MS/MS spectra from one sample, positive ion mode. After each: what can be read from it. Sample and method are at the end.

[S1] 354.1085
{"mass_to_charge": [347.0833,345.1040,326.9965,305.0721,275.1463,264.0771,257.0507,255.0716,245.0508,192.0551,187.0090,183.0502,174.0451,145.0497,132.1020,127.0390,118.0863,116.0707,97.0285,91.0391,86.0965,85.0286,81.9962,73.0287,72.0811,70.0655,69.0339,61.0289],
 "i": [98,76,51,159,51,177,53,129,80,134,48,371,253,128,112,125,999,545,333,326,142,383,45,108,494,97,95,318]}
Precursor loses C6H10O5 to 192.0551, C6H12O6 to 174.0451. By mass alone: 118.0863 C5H12NO2+, 116.0707 C5H10NO2+, 97.0285 C5H5O2+, 91.0391 C3H7O3+, 86.0965 C5H12N+, 85.0286 C4H5O2+, 72.0811 C4H10N+, 61.0289 C2H5O2+. Formula: undetermined. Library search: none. Observed at 18 s.

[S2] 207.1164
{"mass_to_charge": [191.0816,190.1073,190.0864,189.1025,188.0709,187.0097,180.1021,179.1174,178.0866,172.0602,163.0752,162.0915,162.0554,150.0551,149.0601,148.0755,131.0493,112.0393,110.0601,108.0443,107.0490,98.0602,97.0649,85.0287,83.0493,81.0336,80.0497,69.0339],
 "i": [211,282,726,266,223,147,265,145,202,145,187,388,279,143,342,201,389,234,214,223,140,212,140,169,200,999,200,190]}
Formula: undetermined. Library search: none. Observed at 32 s.

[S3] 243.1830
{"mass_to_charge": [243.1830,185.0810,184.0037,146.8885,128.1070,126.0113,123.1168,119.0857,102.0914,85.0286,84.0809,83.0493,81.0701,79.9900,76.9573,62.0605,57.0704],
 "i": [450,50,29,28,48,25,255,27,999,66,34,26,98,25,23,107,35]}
By mass alone: 123.1168 C9H15+, 102.0914 C5H12NO+, 81.0701 C6H9+, 62.0605 C2H8NO+. Formula: undetermined. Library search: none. Observed at 66 s.

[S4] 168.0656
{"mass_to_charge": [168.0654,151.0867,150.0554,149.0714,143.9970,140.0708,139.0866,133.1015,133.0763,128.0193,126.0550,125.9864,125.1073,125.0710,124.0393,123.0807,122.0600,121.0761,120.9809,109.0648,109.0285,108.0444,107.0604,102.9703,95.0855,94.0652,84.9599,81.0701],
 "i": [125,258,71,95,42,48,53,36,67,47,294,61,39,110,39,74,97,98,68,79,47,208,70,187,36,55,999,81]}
Precursor loses C2H2O to 126.0550, C2H4O2 to 108.0444. Tentative composition C8H10NO3+. Some main peaks are unassigned, so the spectrum may be mixed. Observed at 93 s.

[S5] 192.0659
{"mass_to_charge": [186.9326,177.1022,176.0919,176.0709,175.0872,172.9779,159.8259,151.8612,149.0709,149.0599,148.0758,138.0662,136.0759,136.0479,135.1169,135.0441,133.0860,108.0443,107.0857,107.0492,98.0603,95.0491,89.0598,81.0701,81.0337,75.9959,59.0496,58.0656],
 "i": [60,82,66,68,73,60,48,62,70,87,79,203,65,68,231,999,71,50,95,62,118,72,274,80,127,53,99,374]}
Tentative composition C10H10NO3+. Observed at 164 s.

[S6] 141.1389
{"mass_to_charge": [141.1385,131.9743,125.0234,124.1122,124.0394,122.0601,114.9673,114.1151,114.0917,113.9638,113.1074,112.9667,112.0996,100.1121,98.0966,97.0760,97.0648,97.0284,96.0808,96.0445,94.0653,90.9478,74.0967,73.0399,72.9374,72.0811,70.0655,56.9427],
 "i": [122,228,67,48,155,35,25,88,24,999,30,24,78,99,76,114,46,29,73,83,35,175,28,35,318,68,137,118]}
Tentative composition C8H17N2+. Some main peaks are unassigned, so the spectrum may be mixed. Observed at 224 s.

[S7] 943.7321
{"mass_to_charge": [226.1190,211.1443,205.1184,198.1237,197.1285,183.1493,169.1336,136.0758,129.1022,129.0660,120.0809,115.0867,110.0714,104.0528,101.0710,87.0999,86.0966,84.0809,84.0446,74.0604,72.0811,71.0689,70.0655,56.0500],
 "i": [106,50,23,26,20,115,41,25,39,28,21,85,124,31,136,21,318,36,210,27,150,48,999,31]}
By mass alone: 115.0867 C5H11N2O+, 110.0714 C5H8N3+, 101.0710 C4H9N2O+, 86.0966 C5H12N+, 84.0446 C4H6NO+, 72.0811 C4H10N+, 70.0655 C4H8N+. Commonly read as 86.0966 (leucine or isoleucine immonium), 84.0446 (glutamate or glutamine fragment), 70.0655 (proline immonium), though other structures fit. Formula: undetermined. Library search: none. Observed at 229 s.

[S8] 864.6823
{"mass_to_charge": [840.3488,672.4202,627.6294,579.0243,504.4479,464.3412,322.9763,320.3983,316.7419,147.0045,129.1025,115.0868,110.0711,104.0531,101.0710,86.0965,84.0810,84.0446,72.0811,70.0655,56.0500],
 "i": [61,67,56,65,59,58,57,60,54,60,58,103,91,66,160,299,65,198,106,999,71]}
By mass alone: 115.0868 C5H11N2O+, 110.0711 C5H8N3+, 101.0710 C4H9N2O+, 86.0965 C5H12N+, 84.0446 C4H6NO+, 72.0811 C4H10N+, 70.0655 C4H8N+, 56.0500 C3H6N+. Commonly read as 86.0965 (leucine or isoleucine immonium), 84.0446 (glutamate or glutamine fragment), 70.0655 (proline immonium), though other structures fit. Formula: undetermined. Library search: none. Observed at 230 s.

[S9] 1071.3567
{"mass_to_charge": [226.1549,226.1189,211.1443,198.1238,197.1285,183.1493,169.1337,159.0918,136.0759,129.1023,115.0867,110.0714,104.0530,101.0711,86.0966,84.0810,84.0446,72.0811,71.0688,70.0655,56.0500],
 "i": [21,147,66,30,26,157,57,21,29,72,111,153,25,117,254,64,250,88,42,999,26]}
By mass alone: 129.1023 C6H13N2O+, 115.0867 C5H11N2O+, 110.0714 C5H8N3+, 101.0711 C4H9N2O+, 86.0966 C5H12N+, 84.0446 C4H6NO+, 72.0811 C4H10N+, 70.0655 C4H8N+. Commonly read as 110.0714 (histidine immonium), 86.0966 (leucine or isoleucine immonium), 84.0446 (glutamate or glutamine fragment), though other structures fit. Formula: undetermined. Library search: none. Observed at 239 s.

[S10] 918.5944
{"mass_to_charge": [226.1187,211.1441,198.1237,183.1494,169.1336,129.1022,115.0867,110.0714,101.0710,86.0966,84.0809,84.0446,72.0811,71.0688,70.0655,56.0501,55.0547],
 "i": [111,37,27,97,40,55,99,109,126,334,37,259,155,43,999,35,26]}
By mass alone: 129.1022 C6H13N2O+, 115.0867 C5H11N2O+, 110.0714 C5H8N3+, 101.0710 C4H9N2O+, 86.0966 C5H12N+, 84.0446 C4H6NO+, 72.0811 C4H10N+, 70.0655 C4H8N+. Commonly read as 86.0966 (leucine or isoleucine immonium), 84.0446 (glutamate or glutamine fragment), 70.0655 (proline immonium), though other structures fit. Formula: undetermined. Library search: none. Observed at 259 s.

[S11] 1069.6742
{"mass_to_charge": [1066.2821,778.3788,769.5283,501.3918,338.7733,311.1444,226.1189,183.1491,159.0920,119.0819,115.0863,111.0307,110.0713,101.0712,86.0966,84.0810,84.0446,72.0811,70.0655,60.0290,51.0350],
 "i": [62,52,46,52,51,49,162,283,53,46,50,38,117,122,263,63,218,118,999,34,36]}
By mass alone: 159.0920 C10H11N2+, 110.0713 C5H8N3+, 101.0712 C4H9N2O+, 86.0966 C5H12N+, 84.0810 C5H10N+, 84.0446 C4H6NO+, 72.0811 C4H10N+, 70.0655 C4H8N+. Commonly read as 86.0966 (leucine or isoleucine immonium), 84.0446 (glutamate or glutamine fragment), 70.0655 (proline immonium), though other structures fit. Formula: undetermined. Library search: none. Observed at 260 s.

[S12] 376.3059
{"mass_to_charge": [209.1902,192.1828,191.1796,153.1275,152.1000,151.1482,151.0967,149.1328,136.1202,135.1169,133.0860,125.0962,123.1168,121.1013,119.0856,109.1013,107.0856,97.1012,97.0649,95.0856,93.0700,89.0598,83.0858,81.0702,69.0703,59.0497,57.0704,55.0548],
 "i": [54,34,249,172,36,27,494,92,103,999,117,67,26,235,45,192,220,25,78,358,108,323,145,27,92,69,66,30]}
C20H42NO5+; most likely C20H38O5 as [M+NH4]+. No structure assigned. Estimated probability 0.89. Observed at 276 s.

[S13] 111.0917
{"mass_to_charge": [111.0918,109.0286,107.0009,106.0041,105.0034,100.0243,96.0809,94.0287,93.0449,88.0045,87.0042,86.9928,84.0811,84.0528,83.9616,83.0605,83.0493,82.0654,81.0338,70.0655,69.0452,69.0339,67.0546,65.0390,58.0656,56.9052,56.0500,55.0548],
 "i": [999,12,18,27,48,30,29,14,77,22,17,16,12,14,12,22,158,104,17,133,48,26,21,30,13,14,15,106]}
Precursor loses C2H4 to 83.0605, C3H6 to 69.0452. Ion formula C6H11N2+; adduct and structure open. Observed at 287 s.

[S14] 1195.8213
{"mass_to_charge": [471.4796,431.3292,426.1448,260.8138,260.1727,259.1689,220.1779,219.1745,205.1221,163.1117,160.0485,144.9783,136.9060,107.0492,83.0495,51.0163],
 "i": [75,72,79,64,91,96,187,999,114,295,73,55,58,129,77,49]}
Tentative composition C73H112NO12+. What was isolated is the M+1 isotope of that ion. Estimated probability 0.66. Observed at 398 s.

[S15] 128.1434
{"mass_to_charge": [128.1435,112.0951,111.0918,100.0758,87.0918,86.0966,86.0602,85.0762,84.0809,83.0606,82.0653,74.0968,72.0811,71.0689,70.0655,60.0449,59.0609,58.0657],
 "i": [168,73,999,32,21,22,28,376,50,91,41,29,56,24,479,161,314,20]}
C8H18N+; most likely C8H17N as [M+H]+. No structure assigned. Some main peaks are unassigned, so the spectrum may be mixed. Observed at 423 s.

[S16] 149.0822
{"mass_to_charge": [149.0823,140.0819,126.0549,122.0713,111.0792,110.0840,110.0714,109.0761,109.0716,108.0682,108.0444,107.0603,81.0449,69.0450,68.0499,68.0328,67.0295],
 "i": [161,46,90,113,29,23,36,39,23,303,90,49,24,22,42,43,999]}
Precursor loses HCN to 122.0713. C7H9N4+; most likely C7H8N4 as [M+H]+. No structure assigned. Estimated probability 0.86. Observed at 447 s.
Chance of each structure for C7H8N4 [M+H]+: (2,6-dimethylpyrimidin-4-yl)cyanamide, Cc1cc(NC#N)nc(C)n1, p=0.14; 5,7-dimethyl-[1,2,4]triazolo[1,5-a]pyrimidine, Cc1cc(C)n2ncnc2n1, p=0.10; 5,7-dimethyl-[1,2,4]triazolo[4,3-c]pyrimidine, Cc1cc2nncn2c(C)n1, p=0.05; 5,7-Dimethyl-[1,2,4]triazolo[4,3-a]pyrimidine, Cc1cc(C)n2cnnc2n1, p=0.03; not listed, p=0.68

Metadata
Source: Homo sapiens
Instrument: Q Exactive
Study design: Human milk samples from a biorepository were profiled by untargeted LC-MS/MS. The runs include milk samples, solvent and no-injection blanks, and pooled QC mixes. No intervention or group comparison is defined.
Material: human milk
